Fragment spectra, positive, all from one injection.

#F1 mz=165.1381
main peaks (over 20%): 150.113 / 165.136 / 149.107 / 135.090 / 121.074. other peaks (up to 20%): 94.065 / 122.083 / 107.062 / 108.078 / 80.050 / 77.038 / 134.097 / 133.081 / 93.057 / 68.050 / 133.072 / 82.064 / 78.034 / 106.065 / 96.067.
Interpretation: Ion C10H17N2+, likely [M+H]+ of C10H16N2; structure open. Some main peaks are unassigned, so the spectrum may be mixed. Retention 2.9 min.

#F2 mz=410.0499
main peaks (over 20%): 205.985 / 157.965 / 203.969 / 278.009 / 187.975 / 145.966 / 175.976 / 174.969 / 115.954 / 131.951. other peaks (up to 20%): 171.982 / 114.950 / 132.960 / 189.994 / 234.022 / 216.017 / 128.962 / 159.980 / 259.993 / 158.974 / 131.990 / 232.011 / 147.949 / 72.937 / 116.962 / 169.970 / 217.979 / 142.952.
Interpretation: Likely inorganic or metal-containing ion. (p = 0.80). Retention 2.9 min.

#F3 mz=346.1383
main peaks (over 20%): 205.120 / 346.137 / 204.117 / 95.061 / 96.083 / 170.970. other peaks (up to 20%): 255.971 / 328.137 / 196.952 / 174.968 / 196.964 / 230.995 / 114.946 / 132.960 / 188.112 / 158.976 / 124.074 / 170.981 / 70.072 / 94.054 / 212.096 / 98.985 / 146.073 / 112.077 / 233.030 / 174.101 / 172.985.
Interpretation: Losses from the precursor: C2H8NO4P to 205.120. Small ions: 95.061 C5H7N2+. No formula scored well. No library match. Retention 2.9 min.

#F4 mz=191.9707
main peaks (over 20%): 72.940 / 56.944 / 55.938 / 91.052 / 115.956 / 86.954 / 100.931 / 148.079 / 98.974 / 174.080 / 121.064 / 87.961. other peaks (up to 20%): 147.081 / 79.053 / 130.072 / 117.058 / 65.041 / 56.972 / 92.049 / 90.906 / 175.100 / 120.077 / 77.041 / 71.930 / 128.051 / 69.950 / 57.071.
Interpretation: No formula scored well. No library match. Retention 3.0 min.

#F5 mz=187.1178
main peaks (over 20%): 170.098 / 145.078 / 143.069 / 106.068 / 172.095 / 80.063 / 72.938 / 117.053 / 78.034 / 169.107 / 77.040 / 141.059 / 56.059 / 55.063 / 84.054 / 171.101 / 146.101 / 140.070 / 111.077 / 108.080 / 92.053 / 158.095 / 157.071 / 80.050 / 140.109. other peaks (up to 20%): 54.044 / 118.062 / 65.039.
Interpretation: Losses from the precursor: H2O to 169.107. Small ions: 80.050 C5H6N+. No formula scored well. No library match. Retention 2.9 min.

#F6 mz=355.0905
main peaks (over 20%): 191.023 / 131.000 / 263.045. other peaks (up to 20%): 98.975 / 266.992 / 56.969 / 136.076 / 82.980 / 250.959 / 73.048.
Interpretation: Formula candidates: C11H20N2O9P+, score 0.12. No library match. Retention 2.9 min.

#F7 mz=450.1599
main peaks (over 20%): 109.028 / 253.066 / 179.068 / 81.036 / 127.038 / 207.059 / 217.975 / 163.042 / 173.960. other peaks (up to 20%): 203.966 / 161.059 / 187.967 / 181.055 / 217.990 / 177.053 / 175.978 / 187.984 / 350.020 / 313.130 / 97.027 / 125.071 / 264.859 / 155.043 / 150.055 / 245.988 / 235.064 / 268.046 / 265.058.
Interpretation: The ion is C18H28NO12+. Retention 2.9 min.

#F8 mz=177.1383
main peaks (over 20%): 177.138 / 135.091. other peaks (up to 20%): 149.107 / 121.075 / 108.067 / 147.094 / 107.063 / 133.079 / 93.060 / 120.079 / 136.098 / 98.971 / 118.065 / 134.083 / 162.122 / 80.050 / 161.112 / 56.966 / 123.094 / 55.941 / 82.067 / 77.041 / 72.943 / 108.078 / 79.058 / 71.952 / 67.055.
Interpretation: Ion C11H17N2+, likely [M+H]+ of C11H16N2; structure open. This scan alone may not settle the call. (p = 0.87). Retention 3.0 min.
Annotated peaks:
  80.050 = C5H6N+ loss of C6H11N
  118.065 = C8H8N+ loss of C3H9N
  135.091 = C8H11N2+ loss of C3H6
  149.107 = C9H13N2+ loss of C2H4
  177.138 = C11H17N2+ (precursor)

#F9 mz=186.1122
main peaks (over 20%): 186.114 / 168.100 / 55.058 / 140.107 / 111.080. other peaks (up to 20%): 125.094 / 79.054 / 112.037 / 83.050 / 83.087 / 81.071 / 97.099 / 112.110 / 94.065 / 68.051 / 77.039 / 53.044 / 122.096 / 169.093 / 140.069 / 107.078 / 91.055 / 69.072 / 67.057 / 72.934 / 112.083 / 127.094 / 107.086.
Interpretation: Ion C9H16NO3+, likely [M+H]+ of C9H15NO3; structure open. Retention 2.9 min.

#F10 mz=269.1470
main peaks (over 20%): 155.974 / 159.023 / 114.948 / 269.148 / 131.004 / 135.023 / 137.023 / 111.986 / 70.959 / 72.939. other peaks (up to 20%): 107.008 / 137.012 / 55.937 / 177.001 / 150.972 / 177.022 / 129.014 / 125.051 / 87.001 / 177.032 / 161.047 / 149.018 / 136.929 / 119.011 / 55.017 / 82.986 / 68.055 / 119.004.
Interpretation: The ion is C11H22N2NaO4+. Another ion of the same compound would help confirm this. Some main peaks are unassigned, so the spectrum may be mixed. Retention 3.0 min.

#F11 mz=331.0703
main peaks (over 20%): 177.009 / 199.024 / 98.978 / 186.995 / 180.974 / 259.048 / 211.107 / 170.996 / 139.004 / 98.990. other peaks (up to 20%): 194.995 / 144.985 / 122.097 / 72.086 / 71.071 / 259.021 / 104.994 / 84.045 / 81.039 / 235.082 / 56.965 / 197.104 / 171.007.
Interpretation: Small ions: 122.097 C8H12N+, 84.045 C4H6NO+. Formula candidates: C11H15N4O6S+, score 0.25. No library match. Retention 2.9 min.

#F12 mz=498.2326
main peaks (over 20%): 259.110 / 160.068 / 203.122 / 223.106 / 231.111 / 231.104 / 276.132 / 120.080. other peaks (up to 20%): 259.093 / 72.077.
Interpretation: Best ion formula, uncertain: C25H32N5O6+. (p = 0.57). Retention 3.1 min.
Annotated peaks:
  231.104 = C17H13N+•
  259.093 = C10H15N2O6+

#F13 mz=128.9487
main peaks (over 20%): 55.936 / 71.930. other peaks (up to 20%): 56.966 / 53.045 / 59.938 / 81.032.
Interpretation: Likely inorganic or metal-containing ion. (p = 0.80). Retention 3.1 min.

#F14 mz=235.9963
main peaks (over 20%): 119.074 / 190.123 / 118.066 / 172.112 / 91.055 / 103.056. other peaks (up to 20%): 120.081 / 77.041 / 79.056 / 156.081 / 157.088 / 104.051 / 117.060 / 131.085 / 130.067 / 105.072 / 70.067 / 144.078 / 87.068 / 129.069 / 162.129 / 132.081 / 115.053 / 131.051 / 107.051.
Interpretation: No formula scored well. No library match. Retention 3.1 min.

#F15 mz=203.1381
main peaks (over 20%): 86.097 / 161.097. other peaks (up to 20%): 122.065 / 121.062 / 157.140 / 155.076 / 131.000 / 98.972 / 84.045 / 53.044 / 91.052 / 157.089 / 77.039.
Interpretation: Best ion formula, uncertain: C9H19N2O3+. This scan alone may not settle the call. Retention 2.9 min.

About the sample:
Source given for the study: vinegar
Mass spectrometer: Agilent 5977B,  TripleTOF5600
Material: commercial vinegar
Study: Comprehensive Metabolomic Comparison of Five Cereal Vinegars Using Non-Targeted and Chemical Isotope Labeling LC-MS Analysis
